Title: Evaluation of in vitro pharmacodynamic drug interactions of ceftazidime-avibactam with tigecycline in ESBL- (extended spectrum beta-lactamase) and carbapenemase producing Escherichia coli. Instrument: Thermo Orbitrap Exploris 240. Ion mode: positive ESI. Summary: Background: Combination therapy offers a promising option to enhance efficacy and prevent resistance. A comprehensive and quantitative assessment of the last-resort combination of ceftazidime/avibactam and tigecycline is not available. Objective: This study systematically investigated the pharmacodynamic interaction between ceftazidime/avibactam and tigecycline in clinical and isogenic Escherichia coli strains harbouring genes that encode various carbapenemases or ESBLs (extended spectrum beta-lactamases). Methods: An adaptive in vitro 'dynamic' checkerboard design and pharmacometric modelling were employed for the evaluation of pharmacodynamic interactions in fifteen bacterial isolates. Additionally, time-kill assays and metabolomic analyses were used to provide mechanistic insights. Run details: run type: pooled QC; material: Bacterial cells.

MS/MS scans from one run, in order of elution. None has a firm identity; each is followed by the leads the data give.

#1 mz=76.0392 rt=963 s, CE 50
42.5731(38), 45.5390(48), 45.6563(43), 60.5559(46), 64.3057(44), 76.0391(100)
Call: Tentative composition C2H6NO2+. A better scan would help confirm this. Some main peaks are unassigned, so the spectrum may be mixed.

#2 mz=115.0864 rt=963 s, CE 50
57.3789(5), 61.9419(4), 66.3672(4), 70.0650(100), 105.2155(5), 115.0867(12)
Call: Composition C5H11N2O+; not identified further. Class: Carboxylic acids and derivatives. A better scan would help confirm this.
Assigned peaks: m/z 115.0867 C5H11N2O+ precursor | m/z 70.0650 C4H8N+ (loss of CH3NO)
Ranked candidates: Ornithine, NCCCC(N)C(=O)O as [M+H-H2O]+, p=30% | prolinamide, NC(=O)C1CCCN1 as [M+H]+, p=6% | 3-aminopiperidin-2-one, NC1CCCNC1=O as [M+H]+, p=4% | other, p=60%

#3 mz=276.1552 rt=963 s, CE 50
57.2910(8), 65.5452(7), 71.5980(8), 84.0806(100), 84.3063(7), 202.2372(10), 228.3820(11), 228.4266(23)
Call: Tentative composition C11H22N3O5+. A better scan would help confirm this.
Assigned peaks: m/z 84.0806 C5H10N+
Ranked candidates for C11H21N3O5 [M+H]+: lysylglutamic acid, NCCCCC(N)C(=O)NC(CCC(=O)O)C(=O)O, p=25% | gamma-Glutamyllysine, NCCCCC(NC(=O)CCC(N)C(=O)O)C(=O)O, p=6% | other, p=69%

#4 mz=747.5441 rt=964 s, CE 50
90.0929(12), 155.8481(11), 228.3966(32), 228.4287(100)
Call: Tentative composition C34H71N10O8+. Another ion of the same compound would help confirm this. Some main peaks are unassigned, so the spectrum may be mixed.

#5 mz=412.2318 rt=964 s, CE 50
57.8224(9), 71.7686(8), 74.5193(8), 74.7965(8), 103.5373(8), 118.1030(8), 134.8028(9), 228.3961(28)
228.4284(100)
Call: Composition C17H35KN5O4+; not identified further. Another ion of the same compound would help confirm this. Some main peaks are unassigned, so the spectrum may be mixed.

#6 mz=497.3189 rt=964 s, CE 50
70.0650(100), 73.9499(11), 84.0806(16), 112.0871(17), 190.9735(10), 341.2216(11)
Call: Tentatively NCCCCC(NC(=O)C1CCCN1C(=O)C(N)CCCN=C(N)N)C(=O)N1CCCC1C(=O)O or a related isomer (C22H40N8O5, [M+H]+). A better scan would help confirm this.
Assigned peaks: m/z 112.0871 C5H10N3+ | m/z 84.0806 C5H10N+ | m/z 70.0650 C4H8N+
Ranked candidates for C22H40N8O5 [M+H]+: NCCCCC(NC(=O)C1CCCN1C(=O)C(N)CCCN=C(N)N)C(=O)N1CCCC1C(=O)O, p=27% | Postin, N=C(N)NCCCC(NC(=O)C(CCCCN)NC(=O)C1CCCN1C(=O)C1CCCN1)C(=O)O, p=5% | other, p=68%

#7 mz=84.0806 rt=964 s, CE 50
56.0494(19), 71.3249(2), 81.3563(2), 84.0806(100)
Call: Composition C5H10N+; not identified further. A better scan would help confirm this.
Assigned peaks: m/z 84.0806 C5H10N+ precursor | m/z 56.0494 C3H6N+ (loss of C2H4)

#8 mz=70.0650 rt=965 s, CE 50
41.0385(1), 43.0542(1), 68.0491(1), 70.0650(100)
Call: Composition C4H8N+; not identified further. Possibly formed in the source.
Assigned peaks: m/z 70.0650 C4H8N+ precursor | m/z 43.0542 C3H7+ (loss of HCN) | m/z 41.0385 C3H5+ (loss of CH3N)

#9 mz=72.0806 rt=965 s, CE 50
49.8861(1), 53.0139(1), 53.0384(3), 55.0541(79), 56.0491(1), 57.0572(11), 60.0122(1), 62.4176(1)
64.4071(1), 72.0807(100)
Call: Composition C4H10N+; not identified further. Possibly formed in the source.
Assigned peaks: m/z 72.0807 C4H10N+ precursor | m/z 55.0541 C4H7+ (loss of NH3)

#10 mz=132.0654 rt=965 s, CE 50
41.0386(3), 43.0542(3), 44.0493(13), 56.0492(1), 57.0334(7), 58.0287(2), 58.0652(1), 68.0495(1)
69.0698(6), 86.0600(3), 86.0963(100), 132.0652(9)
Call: Composition C5H10NO3+; not identified further. Some main peaks are unassigned, so the spectrum may be mixed. The spectrum may be mixed.

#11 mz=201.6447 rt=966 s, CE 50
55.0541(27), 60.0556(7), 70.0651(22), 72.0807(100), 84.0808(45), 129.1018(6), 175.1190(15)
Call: Not annotated.

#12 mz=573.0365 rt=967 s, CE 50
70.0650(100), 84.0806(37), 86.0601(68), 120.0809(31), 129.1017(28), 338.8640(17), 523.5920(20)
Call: Small ions: 129.1017 C6H13N2O+, 120.0809 C8H10N+, 86.0601 C4H8NO+, 84.0806 C5H10N+, 70.0650 C4H8N+. Commonly read as 120.0809 (phenylalanine immonium), 84.0806 (lysine or pipecolate immonium), 70.0650 (proline immonium), though other structures fit. The spectrum may be mixed.

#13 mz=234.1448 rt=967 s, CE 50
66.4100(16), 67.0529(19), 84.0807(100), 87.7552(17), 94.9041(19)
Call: C9H20N3O4+; most likely C9H19N3O4 as [M+H]+. No structure assigned. Class: Carboxylic acids and derivatives.
Assigned peaks: m/z 84.0807 C5H10N+
Ranked candidates for C9H19N3O4 [M+H]+: Lysyl-serine, NCCCCC(N)C(=O)NC(CO)C(=O)O, p=27% | Seryl-lysine, NCCCCC(NC(=O)C(N)CO)C(=O)O, p=5% | other, p=68%

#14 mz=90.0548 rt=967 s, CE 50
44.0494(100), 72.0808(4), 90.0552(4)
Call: [M+H]+ of C3H7NO2; best candidate, uncertain: Alanine, CC(N)C(=O)O. Class: Carboxylic acids and derivatives.
Assigned peaks: m/z 90.0552 C3H8NO2+ precursor | m/z 44.0494 C2H6N+ (loss of CH2O2)
Ranked candidates for C3H7NO2 [M+H]+: Alanine, CC(N)C(=O)O, p=51% | Sarcosine, CNCC(=O)O, p=13% | other, p=36%

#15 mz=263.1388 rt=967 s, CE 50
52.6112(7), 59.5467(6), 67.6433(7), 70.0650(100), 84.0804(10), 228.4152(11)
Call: C14H19N2O3+; most likely C14H18N2O3 as [M+H]+. No structure assigned.
Assigned peaks: m/z 84.0804 C5H10N+ | m/z 70.0650 C4H8N+
